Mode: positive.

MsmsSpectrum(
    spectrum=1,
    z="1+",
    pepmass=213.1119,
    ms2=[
    (55.0547,9,"C4H7+"),
    (72.0812,7),
    (73.0651,70,"C4H9O+"),
    (81.0337,10,"C5H5O+"),
    (83.0859,7,"C6H11+"),
    (84.9600,14),
    (88.0757,15),
    (97.0288,8,"C5H5O2+"),
    (97.0649,19,"C6H9O+"),
    (113.0602,9,"C6H9O2+"),
    (124.0519,9),
    (125.0595,11,"C7H9O2+ loss of C4H8O2"),
    (139.0390,44,"C7H7O3+ loss of C4H10O"),
    (141.0545,100,"C7H9O3+ loss of C4H8O"),
    (181.0759,11),
    (190.0807,8),
    (213.1113,86,"C11H17O4+ precursor")
]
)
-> C11H17O4+; most likely C11H16O4 as [M+H]+. No structure assigned. Retention 252 s.

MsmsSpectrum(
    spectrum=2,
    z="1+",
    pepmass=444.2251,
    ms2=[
    (130.0650,14,"C9H8N+"),
    (148.0731,25,"C7H11NNaO+"),
    (190.0838,3),
    (202.0837,77,"C10H13NNaO2+"),
    (283.1774,2),
    (315.1677,36,"C16H24N2NaO3+"),
    (319.1420,3,"C18H20N2NaO2+"),
    (327.1682,15,"C17H24N2NaO3+"),
    (444.2258,100,"C25H31N3NaO3+ precursor")
]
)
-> Ion formula probably C25H31N3NaO3+. Likely class: Indoles and derivatives. Retention 253 s.

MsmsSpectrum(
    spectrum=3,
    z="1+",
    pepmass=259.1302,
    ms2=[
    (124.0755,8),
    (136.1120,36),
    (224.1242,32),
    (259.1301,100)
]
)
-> The ion is C14H20NaO3+. Another ion of the same compound would help confirm this. Retention 256 s.

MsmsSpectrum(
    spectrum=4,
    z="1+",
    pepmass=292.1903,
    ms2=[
    (69.0702,8,"C5H9+"),
    (81.0701,6,"C6H9+"),
    (93.0700,4),
    (95.0857,4),
    (97.0648,4,"C6H9O+"),
    (100.0756,4,"C5H10NO+"),
    (107.0856,5,"C8H11+"),
    (109.1012,4),
    (111.0805,3),
    (111.1169,4),
    (114.0915,7,"C6H12NO+"),
    (123.0440,100,"C7H7O2+"),
    (135.1168,22,"C10H15+"),
    (153.1274,33,"C10H17O+"),
    (170.1540,55,"C10H20NO+"),
    (182.1543,8,"C11H20NO+"),
    (292.1906,19,"C17H26NO3+ precursor")
]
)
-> Tentatively N-[(3,4-dihydroxyphenyl)methyl]-8-methylnon-6-enamide, CC(C)C=CCCCCC(=O)NCc1ccc(O)c(O)c1 (C17H25NO3, [M+H]+). Retention 260 s.
Candidates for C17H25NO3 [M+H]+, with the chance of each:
0.61 N-[(3,4-dihydroxyphenyl)methyl]-8-methylnon-6-enamide, CC(C)C=CCCCCC(=O)NCc1ccc(O)c(O)c1
0.39 other

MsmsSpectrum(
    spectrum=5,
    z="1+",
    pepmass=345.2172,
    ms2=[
    (55.9995,4),
    (107.0856,6,"C8H11+"),
    (120.0810,6,"C8H10N+"),
    (146.0602,18,"C9H8NO+"),
    (147.0556,23,"C8H7N2O+"),
    (166.0871,7,"C9H12NO2+"),
    (180.1020,25,"C10H14NO2+"),
    (205.0600,8,"C10H9N2O3+"),
    (206.0676,10),
    (219.0766,13,"C11H11N2O3+"),
    (284.2004,16,"C19H26NO+ loss of CH3NO2"),
    (285.1961,88,"C18H25N2O+ loss of C2H4O2"),
    (313.1099,14),
    (313.1496,7),
    (345.2165,100,"C20H29N2O3+ precursor")
]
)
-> C20H29N2O3+; most likely C20H28N2O3 as [M+H]+. No structure assigned. A better scan would help confirm this. Retention 263 s.

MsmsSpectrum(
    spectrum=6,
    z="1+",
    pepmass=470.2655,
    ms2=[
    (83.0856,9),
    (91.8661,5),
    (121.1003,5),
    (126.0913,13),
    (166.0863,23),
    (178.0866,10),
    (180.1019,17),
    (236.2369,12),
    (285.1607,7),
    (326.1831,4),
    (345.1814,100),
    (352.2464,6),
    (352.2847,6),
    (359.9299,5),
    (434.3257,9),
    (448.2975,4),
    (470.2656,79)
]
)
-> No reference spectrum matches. Formula: undetermined. Small ions: 126.0913 C7H12NO+, 83.0856 C6H11+. Retention 263 s.

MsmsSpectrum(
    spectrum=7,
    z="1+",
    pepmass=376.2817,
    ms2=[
    (83.0105,57,"C2H4NaO2+"),
    (141.0522,100,"C5H10NaO3+"),
    (258.2192,10,"C16H29NNa+"),
    (316.2609,6,"C19H35NNaO+ loss of C2H4O2"),
    (359.2566,3),
    (376.2827,37,"C21H39NNaO3+ precursor")
]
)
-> C21H39NNaO3+; most likely C21H39NO3 as [M+Na]+. No structure assigned. Another ion of the same compound would help confirm this. Retention 264 s.

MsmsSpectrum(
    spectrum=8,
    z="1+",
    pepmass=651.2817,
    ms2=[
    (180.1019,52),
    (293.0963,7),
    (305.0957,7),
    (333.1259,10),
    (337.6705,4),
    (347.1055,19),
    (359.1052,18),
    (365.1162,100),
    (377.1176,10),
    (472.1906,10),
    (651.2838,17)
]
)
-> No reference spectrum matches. Ranked ion formulas (unconfirmed): C40H40N2NaO5+, score 0.26. Retention 265 s.

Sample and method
Sample origin: Homo sapiens
MS platform: Q Exactive
Clinical group: rheumatoid arthritis
Treatment: Rox diet
Material: feces
Time: 14 days before diet
Title: Pilot Data - Human Rheumatoid arthritis
